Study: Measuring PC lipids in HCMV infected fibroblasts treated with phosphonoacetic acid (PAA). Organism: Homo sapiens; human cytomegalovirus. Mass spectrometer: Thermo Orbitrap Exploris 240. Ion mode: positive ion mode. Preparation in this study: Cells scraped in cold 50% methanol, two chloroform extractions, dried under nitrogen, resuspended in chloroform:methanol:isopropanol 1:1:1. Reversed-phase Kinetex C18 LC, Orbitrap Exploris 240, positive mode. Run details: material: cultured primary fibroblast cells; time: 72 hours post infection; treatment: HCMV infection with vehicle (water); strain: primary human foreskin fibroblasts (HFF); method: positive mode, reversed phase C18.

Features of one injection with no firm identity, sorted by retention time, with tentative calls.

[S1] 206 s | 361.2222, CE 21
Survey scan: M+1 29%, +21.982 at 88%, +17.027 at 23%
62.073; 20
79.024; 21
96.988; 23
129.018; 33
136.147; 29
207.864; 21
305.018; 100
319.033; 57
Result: Ion formula C18H33O7+; adduct and structure open. This scan alone may not settle the call. Much of the strong signal is not assigned to this ion.

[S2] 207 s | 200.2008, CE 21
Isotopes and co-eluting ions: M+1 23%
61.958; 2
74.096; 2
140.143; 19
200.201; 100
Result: Ion C12H26NO+, likely [M+H]+ of C12H25NO; structure open. (p = 0.72).
Peaks: m/z 200.201 precursor; m/z 140.143 C9H18N+ loss of C3H8O; m/z 74.096 C4H12N+

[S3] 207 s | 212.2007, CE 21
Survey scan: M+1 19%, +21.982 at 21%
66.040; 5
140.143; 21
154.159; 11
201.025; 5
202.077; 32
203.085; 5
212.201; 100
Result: Best ion formula, uncertain: C13H26NO+.

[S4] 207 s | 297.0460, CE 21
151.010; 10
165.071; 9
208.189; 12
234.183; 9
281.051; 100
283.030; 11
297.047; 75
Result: Likely siloxane background ion. (p = 0.95) The spectrum may be mixed.

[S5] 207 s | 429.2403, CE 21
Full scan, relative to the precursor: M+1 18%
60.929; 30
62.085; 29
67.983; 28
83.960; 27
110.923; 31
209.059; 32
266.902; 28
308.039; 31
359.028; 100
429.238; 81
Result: Likely siloxane background ion. This scan alone may not settle the call. (p = 0.93)

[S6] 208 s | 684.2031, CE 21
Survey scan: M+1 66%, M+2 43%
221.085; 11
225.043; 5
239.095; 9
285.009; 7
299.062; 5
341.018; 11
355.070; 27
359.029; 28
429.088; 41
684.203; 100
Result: Likely siloxane background ion. (p = 0.95)

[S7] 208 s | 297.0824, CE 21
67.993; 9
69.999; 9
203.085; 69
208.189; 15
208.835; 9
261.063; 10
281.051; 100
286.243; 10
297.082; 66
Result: Likely siloxane background ion. (p = 0.95)

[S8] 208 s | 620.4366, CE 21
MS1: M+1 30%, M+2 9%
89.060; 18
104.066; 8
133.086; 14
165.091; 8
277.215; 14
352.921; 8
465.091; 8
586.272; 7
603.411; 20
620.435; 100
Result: Ion C32H62NO10+, likely [M+NH4]+ of C32H58O10; structure open. (p = 0.70).
Structure candidates for C32H58O10 [M+NH4]+, most likely first: 34% Igepal CA, CC(C)(C)CC(C)(C)c1ccc(OCCOCCOCCOCCOCCOCCOCCOCCOCCO)cc1; 13% CCCCCCCCc1ccc(OCCOCCOCCOCCOCCOCCOCCOCCOCCO)cc1; 53% none of these
Peaks: m/z 620.435 precursor; m/z 603.411 C32H59O10+ loss of NH3; m/z 277.215 C18H29O2+; m/z 165.091 C10H13O2+; m/z 133.086 C6H13O3+; m/z 89.060 C4H9O2+

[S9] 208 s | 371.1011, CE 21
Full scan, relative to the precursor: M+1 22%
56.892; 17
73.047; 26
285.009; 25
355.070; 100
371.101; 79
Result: Likely siloxane background ion. This scan alone may not settle the call. (p = 0.93)

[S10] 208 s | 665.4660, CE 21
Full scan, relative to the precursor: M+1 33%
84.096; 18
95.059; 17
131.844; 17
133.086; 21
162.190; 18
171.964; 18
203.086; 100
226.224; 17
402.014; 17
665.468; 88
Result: Tentatively Oxtoxynol-10, CC(C)(C)CC(C)(C)c1ccc(OCCOCCOCCOCCOCCOCCOCCOCCOCCOCCO)cc1 (C34H62O11, [M+NH4]+). What was isolated is the M+1 isotope of that ion. (p = 0.53)

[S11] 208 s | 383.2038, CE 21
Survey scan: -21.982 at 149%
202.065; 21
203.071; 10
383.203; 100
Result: Best ion formula, uncertain: C18H32NaO7+. This scan alone may not settle the call.

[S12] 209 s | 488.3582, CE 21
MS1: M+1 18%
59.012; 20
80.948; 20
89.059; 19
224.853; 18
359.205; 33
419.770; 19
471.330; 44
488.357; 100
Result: Best ion formula, uncertain: C26H50NO7+. This scan alone may not settle the call.

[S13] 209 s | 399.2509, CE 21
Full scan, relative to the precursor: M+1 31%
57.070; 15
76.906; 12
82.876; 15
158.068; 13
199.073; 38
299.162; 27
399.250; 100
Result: Tentatively Tri(butoxyethyl)phosphate, CCCCOCCOP(=O)(OCCOCCCC)OCCOCCCC (C18H39O7P, [M+H]+). Likely class: Organic phosphoric acids and derivatives. (p = 0.61).
Structure candidates for C18H39O7P [M+H]+, most likely first: 69% Tri(butoxyethyl)phosphate, CCCCOCCOP(=O)(OCCOCCCC)OCCOCCCC; 8% tris[1-(2-methylpropoxy)ethyl] phosphate, CC(C)COC(C)OP(=O)(OC(C)OCC(C)C)OC(C)OCC(C)C; 23% none of these
Peaks: m/z 399.250 precursor; m/z 299.162 C12H28O6P+; m/z 199.073 C6H16O5P+; m/z 57.070 C4H9+

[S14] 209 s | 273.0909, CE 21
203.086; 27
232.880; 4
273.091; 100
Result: Best ion formula, uncertain: C19H13O2+. This scan alone may not settle the call. (p = 0.82).
Peaks: m/z 273.091 precursor; m/z 203.086 C16H11+ loss of C3H2O2

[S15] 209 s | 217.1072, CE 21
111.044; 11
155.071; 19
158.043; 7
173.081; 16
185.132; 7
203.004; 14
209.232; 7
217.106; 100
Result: Best ion formula, uncertain: C10H17O5+. This spectrum alone may not be enough to confirm it. (p = 0.80).
Structure candidates, most likely first: 10% bis(2-hydroxyethyl) hexanedioate, O=C(CCCCC(=O)OCCO)OCCO as [M+H-H2O]+; 10% Lactone G (AA-DEG), O=C1CCCCC(=O)OCCOCCO1 as [M+H]+; 7% 6-[2-(2-hydroxyethoxy)ethoxy]-6-oxohexanoic acid, O=C(O)CCCCC(=O)OCCOCCO as [M+H-H2O]+; 73% none of these
Peaks: m/z 217.106 precursor; m/z 173.081 C8H13O4+ loss of C2H4O; m/z 155.071 C8H11O3+ loss of C2H6O2; m/z 111.044 C6H7O2+

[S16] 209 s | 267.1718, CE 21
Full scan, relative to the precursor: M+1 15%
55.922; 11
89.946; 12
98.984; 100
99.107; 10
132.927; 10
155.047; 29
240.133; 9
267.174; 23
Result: Tentatively Tributyl phosphate, CCCCOP(=O)(OCCCC)OCCCC (C12H27O4P, [M+H]+). Likely class: Organic phosphoric acids and derivatives. (p = 0.65).
Structure candidates for C12H27O4P [M+H]+, most likely first: 65% Tributyl phosphate, CCCCOP(=O)(OCCCC)OCCCC; 4% Triisobutyl phosphate, CC(C)COP(=O)(OCC(C)C)OCC(C)C; 31% none of these
Peaks: m/z 267.174 precursor; m/z 155.047 C4H12O4P+; m/z 98.984 H4O4P+

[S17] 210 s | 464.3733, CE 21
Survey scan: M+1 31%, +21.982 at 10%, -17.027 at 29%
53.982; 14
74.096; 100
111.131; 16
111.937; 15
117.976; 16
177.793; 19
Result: Best ion formula, uncertain: C28H50NO4+. (p = 0.68).
Peaks: m/z 74.096 C4H12N+

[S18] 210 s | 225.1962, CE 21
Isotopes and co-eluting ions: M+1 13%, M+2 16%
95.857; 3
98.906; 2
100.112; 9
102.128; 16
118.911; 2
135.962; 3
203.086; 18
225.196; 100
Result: Best ion formula, uncertain: C13H25N2O+.

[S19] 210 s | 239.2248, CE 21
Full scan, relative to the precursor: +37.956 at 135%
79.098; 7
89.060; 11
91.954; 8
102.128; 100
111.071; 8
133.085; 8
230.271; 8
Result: No confident formula. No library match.

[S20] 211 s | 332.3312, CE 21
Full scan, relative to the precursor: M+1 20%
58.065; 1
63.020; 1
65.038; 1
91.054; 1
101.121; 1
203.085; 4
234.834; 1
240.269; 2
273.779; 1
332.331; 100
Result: Ion formula C23H42N+; adduct and structure open. This scan alone may not settle the call.

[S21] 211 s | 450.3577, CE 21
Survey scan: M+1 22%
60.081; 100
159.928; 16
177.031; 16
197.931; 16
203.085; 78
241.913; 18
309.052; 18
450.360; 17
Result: Best ion formula, uncertain: C27H48NO4+. This scan alone may not settle the call.

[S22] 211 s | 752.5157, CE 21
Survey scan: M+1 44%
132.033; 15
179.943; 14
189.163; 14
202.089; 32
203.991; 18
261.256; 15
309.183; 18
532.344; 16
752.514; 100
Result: Best ion formula, uncertain: C38H74NO13+. This scan alone may not settle the call.

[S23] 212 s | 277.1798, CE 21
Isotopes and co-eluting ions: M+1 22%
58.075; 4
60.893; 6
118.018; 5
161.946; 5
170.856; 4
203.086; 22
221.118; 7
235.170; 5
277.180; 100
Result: Best ion formula, uncertain: C17H25O3+. This scan alone may not settle the call.

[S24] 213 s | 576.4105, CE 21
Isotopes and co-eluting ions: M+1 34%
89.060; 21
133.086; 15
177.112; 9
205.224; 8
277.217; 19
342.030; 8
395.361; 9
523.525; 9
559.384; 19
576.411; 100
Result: Tentatively Anapoe-X-114, CC(C)(C)CC(C)(C)c1ccc(OCCOCCOCCOCCOCCOCCOCCOCCO)cc1 (C30H54O9, [M+NH4]+). (p = 0.69).
Structure candidates for C30H54O9 [M+NH4]+, most likely first: 69% Anapoe-X-114, CC(C)(C)CC(C)(C)c1ccc(OCCOCCOCCOCCOCCOCCOCCOCCO)cc1; 5% CCCCCCCCc1ccc(OCCOCCOCCOCCOCCOCCOCCOCCO)cc1; 26% none of these
Peaks: m/z 576.411 precursor; m/z 559.384 C30H55O9+ loss of NH3; m/z 277.217 C18H29O2+; m/z 177.112 C8H17O4+; m/z 133.086 C6H13O3+; m/z 89.060 C4H9O2+

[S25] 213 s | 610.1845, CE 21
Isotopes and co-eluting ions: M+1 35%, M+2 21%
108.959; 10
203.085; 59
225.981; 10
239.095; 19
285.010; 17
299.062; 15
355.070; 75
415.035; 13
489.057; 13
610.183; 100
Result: Likely siloxane background ion. (p = 0.95)

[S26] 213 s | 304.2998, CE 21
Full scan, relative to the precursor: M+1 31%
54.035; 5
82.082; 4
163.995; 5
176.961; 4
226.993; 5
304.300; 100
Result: Best ion formula, uncertain: C21H38N+.

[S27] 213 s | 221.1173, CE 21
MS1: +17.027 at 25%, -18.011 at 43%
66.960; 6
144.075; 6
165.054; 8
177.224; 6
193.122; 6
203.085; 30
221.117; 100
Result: Ion formula C13H17O3+; adduct and structure open. This scan alone may not settle the call.

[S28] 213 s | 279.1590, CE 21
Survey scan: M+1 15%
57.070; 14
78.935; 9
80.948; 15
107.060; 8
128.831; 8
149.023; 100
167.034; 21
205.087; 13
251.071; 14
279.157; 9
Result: Tentatively MEHP, CCCCC(CC)COC(=O)c1ccccc1C(=O)O (C16H22O4, [M+H]+). Likely class: Benzene and substituted derivatives. (p = 0.63).
Structure candidates for C16H22O4 [M+H]+, most likely first: 63% MEHP, CCCCC(CC)COC(=O)c1ccccc1C(=O)O; 4% Octyl hydrogen phthalate, CCCCCCCCOC(=O)c1ccccc1C(=O)O; 33% none of these
Peaks: m/z 279.157 precursor; m/z 205.087 C12H13O3+ loss of C4H10O; m/z 167.034 C8H7O4+; m/z 149.023 C8H5O3+; m/z 57.070 C4H9+

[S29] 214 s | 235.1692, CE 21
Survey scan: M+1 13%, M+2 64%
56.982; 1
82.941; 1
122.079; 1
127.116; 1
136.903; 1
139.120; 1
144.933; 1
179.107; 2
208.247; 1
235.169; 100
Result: Best ion formula, uncertain: C15H23O2+.

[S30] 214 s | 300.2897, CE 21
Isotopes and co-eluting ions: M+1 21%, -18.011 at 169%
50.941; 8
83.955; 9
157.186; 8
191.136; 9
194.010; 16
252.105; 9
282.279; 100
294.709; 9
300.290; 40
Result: Tentatively the lipid SPB 18:1;O2 (C18H37NO2, [M+H]+). (p = 0.53).
Peaks: m/z 300.290 precursor; m/z 282.279 C18H36NO+ loss of H2O
